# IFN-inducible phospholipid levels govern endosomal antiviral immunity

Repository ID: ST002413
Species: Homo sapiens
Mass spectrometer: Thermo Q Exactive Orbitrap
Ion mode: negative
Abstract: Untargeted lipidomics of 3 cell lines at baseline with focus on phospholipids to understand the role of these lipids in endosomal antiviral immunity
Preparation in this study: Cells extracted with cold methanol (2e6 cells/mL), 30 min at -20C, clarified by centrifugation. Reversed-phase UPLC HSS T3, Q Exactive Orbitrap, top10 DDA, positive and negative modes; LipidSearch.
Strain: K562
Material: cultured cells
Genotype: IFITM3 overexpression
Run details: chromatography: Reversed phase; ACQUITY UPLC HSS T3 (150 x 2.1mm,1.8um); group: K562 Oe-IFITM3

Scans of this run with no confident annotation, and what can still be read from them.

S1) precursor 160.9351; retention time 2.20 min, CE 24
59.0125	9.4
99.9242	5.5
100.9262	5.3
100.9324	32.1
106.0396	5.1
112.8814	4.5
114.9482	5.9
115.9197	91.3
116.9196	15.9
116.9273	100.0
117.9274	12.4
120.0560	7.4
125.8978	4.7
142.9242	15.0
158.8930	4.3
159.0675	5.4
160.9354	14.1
Reads as inorganic or metal-containing ion. Confidence 0.80. The spectrum may be mixed.

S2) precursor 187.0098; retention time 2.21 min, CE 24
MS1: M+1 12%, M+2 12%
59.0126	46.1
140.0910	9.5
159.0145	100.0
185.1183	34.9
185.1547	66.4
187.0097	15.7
Precursor loses CO to 159.0145. No formula scored well. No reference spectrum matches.

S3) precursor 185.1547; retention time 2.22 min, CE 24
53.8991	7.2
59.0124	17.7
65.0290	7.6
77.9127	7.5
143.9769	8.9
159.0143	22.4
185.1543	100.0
Best ion formula, uncertain: C11H21O2-. The spectrum may be mixed.

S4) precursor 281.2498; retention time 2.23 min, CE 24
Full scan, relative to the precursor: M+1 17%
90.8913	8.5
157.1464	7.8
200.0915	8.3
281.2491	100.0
The ion is C18H33O2-. This scan alone may not settle the call.

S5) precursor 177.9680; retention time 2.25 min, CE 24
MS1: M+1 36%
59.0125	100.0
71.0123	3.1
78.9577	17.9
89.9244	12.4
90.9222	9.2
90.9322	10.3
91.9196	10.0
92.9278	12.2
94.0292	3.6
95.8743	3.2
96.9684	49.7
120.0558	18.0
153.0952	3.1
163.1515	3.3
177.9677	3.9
Reads as inorganic or metal-containing ion. Confidence 0.80.

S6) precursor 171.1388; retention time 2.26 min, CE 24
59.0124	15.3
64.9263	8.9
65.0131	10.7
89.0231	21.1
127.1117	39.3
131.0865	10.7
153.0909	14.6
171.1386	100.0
The ion is C10H19O2-. This scan alone may not settle the call. The spectrum may be mixed.

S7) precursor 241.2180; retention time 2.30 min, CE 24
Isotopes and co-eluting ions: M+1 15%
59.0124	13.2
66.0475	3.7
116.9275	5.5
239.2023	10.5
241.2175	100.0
Best ion formula, uncertain: C15H29O2-.

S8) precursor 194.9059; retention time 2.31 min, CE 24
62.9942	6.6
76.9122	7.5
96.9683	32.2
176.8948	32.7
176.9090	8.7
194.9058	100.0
Reads as inorganic or metal-containing ion. Confidence 0.65.

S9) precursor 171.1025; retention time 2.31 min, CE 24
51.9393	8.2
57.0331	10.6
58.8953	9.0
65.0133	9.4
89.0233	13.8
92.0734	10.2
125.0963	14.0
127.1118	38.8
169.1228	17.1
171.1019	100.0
Best ion formula, uncertain: C9H15O3-. This scan alone may not settle the call. Confidence 0.76. The spectrum may be mixed.
Fragment ions: 89.0233 C3H5O3- loss of C6H10 | 125.0963 C8H13O- loss of CH2O2 | 127.1118 C8H15O- loss of CO2 | 171.1019 C9H15O3- (precursor)

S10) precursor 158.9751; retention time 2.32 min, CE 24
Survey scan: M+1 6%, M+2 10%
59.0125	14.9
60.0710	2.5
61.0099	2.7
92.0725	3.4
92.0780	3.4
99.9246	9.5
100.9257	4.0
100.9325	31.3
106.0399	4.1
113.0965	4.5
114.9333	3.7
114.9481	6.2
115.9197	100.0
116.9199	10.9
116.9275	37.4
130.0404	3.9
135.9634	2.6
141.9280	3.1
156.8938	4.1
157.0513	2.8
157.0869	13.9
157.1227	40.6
Reads as inorganic or metal-containing ion. Confidence 0.80.

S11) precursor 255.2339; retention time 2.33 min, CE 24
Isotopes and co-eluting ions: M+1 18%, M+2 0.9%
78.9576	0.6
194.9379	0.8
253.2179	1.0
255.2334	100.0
Ion C16H31O2-, likely [M-H]- of C16H32O2; structure open.

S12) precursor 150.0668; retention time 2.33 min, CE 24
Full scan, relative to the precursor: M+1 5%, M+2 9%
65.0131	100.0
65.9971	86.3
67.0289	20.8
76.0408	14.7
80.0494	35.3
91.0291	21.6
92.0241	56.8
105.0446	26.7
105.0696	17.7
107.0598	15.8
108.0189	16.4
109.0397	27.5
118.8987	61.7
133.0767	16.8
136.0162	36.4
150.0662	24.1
Precursor loses C3H6 to 108.0189, CH3NO to 105.0446. No formula scored well. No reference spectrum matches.

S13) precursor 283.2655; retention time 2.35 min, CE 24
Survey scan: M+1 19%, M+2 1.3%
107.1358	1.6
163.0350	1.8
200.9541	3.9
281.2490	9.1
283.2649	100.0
Best ion formula, uncertain: C18H35O2-.

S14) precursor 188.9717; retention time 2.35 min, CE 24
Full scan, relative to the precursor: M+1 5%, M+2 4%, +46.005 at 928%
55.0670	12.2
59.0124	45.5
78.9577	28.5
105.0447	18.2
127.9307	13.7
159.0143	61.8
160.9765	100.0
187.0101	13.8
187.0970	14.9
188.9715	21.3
Precursor loses CO to 160.9765. No formula scored well. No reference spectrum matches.

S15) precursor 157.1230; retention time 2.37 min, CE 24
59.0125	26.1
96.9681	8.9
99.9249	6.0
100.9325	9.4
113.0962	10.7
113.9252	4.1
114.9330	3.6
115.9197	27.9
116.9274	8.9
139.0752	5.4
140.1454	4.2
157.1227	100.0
No formula scored well. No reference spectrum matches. The spectrum may be mixed.

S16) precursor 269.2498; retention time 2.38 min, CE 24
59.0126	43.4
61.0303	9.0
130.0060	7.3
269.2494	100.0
Best ion formula, uncertain: C17H33O2-. This scan alone may not settle the call. Confidence 0.90. The spectrum may be mixed.
Fragment ions: 59.0126 C2H3O2- | 61.0303 C2H5O2- | 269.2494 C17H33O2- (precursor)

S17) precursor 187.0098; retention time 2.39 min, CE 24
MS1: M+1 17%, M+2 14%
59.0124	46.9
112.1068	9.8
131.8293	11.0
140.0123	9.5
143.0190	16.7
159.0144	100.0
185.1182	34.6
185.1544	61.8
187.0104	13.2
Precursor loses CO to 159.0144, CO2 to 143.0190. No formula scored well. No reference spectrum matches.

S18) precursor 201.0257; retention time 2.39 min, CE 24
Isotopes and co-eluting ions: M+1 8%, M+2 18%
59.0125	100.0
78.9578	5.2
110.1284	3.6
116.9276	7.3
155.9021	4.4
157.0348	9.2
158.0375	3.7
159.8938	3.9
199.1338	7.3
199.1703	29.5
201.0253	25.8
Candidate ion formulas, none certain: C5H5N4O5- 0.11. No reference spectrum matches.

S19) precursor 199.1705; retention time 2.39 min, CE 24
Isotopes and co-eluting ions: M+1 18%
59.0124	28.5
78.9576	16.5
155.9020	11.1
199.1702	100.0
Best ion formula, uncertain: C12H23O2-.
